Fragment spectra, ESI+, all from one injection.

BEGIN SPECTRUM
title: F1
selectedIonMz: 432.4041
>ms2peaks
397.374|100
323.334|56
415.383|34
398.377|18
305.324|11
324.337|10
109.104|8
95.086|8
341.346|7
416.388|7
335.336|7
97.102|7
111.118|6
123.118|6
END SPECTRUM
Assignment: Composition C25H54NO4+; not identified further. A better scan would help confirm this. Much of the strong signal is not assigned to this ion. RT 15.7 min.

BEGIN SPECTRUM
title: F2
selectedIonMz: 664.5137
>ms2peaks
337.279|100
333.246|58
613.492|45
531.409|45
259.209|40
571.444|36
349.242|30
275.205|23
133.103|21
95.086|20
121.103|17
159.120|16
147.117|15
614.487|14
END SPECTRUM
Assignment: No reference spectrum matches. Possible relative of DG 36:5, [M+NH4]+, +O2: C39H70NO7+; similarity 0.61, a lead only. No formula scored well. Low-mass fragments fit 95.086 C7H11+. RT 15.7 min.

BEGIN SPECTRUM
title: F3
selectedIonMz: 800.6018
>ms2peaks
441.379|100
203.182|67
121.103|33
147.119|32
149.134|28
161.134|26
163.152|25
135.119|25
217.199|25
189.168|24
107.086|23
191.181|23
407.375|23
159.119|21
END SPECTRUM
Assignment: Best ion formula, uncertain: C48H82NO8+. RT 15.8 min.
Annotated peaks: 107.086 = C8H11+ | 191.181 = C14H23+

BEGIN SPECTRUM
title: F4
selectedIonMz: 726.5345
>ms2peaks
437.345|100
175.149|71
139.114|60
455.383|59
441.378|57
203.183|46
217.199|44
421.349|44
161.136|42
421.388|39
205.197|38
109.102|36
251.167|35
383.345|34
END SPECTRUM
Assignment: Best ion formula, uncertain: C44H72NO7+. A better scan would help confirm this. RT 15.8 min.
Annotated peaks: 109.102 = C8H13+ | 205.197 = C15H25+ | 455.383 = C31H51O2+

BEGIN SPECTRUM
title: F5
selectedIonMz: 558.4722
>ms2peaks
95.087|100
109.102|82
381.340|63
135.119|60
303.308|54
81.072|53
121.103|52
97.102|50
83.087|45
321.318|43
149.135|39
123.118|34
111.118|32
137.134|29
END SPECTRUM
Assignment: Best ion formula, uncertain: C32H64NO6+. RT 15.8 min.
Annotated peaks: 83.087 = C6H11+ | 95.087 = C7H11+ | 97.102 = C7H13+ | 109.102 = C8H13+ | 111.118 = C8H15+

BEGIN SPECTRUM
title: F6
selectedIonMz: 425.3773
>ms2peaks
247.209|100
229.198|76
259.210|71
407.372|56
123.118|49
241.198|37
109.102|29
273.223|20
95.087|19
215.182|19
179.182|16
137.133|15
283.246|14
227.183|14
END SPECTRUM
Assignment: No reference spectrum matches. No formula scored well. Low-mass fragments fit 137.133 C10H17+, 109.102 C8H13+, 95.087 C7H11+. RT 15.9 min.

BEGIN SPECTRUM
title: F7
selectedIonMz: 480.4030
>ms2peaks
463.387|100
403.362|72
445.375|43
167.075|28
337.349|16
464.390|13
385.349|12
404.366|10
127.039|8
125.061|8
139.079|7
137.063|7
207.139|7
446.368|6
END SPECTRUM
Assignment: Composition C29H54NO4+; not identified further. A better scan would help confirm this. Much of the strong signal is not assigned to this ion. RT 15.9 min.

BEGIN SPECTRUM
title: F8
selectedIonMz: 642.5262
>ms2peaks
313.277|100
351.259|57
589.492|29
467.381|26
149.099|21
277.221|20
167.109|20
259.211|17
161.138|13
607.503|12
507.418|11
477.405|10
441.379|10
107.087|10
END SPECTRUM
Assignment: Best ion formula, uncertain: C37H72NO7+. A better scan would help confirm this. RT 15.9 min.
Annotated peaks: 107.087 = C8H11+

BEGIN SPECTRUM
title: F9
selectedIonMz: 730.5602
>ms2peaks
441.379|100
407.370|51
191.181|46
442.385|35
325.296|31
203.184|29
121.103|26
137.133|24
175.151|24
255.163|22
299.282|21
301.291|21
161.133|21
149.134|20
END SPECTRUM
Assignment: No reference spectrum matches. No formula scored well. Low-mass fragments fit 137.133 C10H17+. RT 15.9 min.

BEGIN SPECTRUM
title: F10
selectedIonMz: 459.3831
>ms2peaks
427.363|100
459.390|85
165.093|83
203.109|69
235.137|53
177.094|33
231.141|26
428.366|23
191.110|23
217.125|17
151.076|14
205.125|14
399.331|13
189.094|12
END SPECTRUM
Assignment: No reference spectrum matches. No formula scored well. RT 16.0 min.

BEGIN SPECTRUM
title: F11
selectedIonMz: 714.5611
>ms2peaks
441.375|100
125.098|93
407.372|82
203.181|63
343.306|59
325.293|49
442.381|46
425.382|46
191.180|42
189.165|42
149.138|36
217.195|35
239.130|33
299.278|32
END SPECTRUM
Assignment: Best ion formula, uncertain: C44H76NO6+. A better scan would help confirm this. RT 16.0 min.
Annotated peaks: 189.165 = C14H21+ | 191.180 = C14H23+ | 203.181 = C15H23+ | 217.195 = C16H25+ | 441.375 = C30H49O2+

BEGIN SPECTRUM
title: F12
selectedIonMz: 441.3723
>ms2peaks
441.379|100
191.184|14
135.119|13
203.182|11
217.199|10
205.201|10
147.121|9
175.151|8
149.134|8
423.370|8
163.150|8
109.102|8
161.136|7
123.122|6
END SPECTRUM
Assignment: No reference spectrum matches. No formula scored well. Low-mass fragments fit 109.102 C8H13+. RT 16.0 min.

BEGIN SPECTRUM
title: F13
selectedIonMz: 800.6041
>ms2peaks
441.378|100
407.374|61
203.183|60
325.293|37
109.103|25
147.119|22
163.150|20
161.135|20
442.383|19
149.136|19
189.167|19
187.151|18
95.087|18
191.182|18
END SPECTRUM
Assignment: Best ion formula, uncertain: C48H82NO8+. A better scan would help confirm this. RT 16.0 min.

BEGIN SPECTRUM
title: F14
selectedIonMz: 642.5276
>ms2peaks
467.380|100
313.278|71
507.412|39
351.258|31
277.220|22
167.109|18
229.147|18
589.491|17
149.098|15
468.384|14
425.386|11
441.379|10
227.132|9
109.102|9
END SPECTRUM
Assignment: Composition C37H72NO7+; not identified further. RT 16.0 min.
Annotated peaks: 109.102 = C8H13+

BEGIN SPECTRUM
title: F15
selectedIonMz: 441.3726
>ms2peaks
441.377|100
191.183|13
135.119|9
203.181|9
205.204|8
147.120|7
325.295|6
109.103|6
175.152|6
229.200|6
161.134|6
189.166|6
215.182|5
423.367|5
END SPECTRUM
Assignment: Composition C30H49O2+; not identified further. A better scan would help confirm this. RT 16.0 min.

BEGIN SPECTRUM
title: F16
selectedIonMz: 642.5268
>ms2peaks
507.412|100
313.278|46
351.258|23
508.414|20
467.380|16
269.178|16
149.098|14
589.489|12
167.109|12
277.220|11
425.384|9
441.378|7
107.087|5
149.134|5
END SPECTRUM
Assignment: Best ion formula, uncertain: C37H72NO7+. RT 16.1 min.

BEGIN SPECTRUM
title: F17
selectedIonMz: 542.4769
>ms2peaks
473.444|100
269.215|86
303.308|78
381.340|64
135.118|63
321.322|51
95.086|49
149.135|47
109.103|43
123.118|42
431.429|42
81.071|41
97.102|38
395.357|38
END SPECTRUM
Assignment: Composition C32H64NO5+; not identified further. A better scan would help confirm this. RT 16.1 min.
Annotated peaks: 81.071 = C6H9+ | 95.086 = C7H11+ | 97.102 = C7H13+ | 109.103 = C8H13+ | 381.340 = C24H45O3+ loss of C8H19NO2

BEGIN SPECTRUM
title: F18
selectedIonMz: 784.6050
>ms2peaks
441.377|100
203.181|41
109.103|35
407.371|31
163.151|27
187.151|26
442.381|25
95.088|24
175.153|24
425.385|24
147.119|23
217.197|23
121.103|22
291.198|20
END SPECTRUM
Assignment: Best ion formula, uncertain: C48H82NO7+. Much of the strong signal is not assigned to this ion. RT 16.1 min.

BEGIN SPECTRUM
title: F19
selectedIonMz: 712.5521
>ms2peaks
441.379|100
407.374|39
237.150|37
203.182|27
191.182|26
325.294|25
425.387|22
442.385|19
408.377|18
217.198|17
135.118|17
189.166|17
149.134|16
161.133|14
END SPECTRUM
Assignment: Best ion formula, uncertain: C44H74NO6+. RT 16.1 min.
Annotated peaks: 237.150 = C14H21O3+ | 442.385 = C26H52NO4+

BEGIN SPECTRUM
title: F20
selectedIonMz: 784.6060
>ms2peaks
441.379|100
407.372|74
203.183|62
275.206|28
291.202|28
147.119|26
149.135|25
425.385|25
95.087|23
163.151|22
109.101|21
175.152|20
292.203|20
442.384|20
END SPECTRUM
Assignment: Best ion formula, uncertain: C48H82NO7+. RT 16.1 min.
Annotated peaks: 95.087 = C7H11+ | 109.101 = C8H13+ | 292.203 = C21H26N+

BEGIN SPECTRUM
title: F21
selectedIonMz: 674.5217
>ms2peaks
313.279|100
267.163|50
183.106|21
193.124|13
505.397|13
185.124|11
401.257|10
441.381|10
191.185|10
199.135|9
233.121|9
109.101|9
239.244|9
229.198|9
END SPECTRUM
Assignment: Composition C37H72NO9+; not identified further. A better scan would help confirm this. RT 16.1 min.
Annotated peaks: 109.101 = C8H13+ | 193.124 = C12H17O2+ | 401.257 = C21H37O7+

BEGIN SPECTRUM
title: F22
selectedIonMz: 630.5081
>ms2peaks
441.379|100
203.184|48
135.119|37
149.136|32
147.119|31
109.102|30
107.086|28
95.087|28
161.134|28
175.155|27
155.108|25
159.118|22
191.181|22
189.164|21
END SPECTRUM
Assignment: Best ion formula, uncertain: C39H68NO5+. RT 16.1 min.
Annotated peaks: 95.087 = C7H11+ | 107.086 = C8H11+ | 109.102 = C8H13+ | 155.108 = C9H15O2+ | 189.164 = C14H21+ | 191.181 = C14H23+

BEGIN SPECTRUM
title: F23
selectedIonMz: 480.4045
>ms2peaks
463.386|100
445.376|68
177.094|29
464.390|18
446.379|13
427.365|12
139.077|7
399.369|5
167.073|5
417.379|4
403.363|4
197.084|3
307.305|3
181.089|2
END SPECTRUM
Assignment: Best ion formula, uncertain: C29H54NO4+. A better scan would help confirm this. Much of the strong signal is not assigned to this ion. RT 16.2 min.

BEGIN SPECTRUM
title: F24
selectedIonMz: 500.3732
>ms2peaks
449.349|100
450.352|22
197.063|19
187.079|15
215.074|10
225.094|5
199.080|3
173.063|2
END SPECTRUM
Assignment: Best ion formula, uncertain: C31H50NO4+. RT 16.2 min.

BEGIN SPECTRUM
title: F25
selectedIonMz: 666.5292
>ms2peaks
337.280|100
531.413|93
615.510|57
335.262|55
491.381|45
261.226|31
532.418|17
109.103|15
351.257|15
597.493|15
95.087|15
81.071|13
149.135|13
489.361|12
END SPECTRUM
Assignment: Best ion formula, uncertain: C39H72NO7+. RT 16.2 min.
Annotated peaks: 81.071 = C6H9+ | 95.087 = C7H11+ | 109.103 = C8H13+

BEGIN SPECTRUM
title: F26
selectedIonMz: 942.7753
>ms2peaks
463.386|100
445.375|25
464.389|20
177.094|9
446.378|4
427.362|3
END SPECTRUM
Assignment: Likely formula C29H50O4 ([2M+NH4]+, ion C58H104NO8+). This ion alone may not settle the call. RT 16.2 min.

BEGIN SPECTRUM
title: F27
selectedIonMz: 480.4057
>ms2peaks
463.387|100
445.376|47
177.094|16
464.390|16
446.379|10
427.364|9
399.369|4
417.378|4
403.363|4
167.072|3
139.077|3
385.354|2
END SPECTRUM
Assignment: Best ion formula, uncertain: C29H54NO4+. A better scan would help confirm this. Much of the strong signal is not assigned to this ion. RT 16.2 min.

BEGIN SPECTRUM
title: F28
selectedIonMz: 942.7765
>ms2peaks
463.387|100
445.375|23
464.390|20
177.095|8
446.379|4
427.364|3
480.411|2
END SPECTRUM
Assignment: Likely formula C29H50O4 ([2M+NH4]+, ion C58H104NO8+). This ion alone may not settle the call. RT 16.2 min.

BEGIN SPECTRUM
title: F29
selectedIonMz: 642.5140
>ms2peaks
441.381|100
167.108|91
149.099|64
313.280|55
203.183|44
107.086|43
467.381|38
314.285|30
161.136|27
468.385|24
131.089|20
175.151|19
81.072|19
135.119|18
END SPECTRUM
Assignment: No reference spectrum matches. No formula scored well. Low-mass fragments fit 107.086 C8H11+. RT 16.2 min.

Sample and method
Source given for the study: eudicotyledons
Instrument: Maxis II q-TOF
Preparation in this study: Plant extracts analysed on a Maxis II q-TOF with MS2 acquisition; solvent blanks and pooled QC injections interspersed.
Project: Various plant parts
Tags: Euphorbia, LC-MS
Accession: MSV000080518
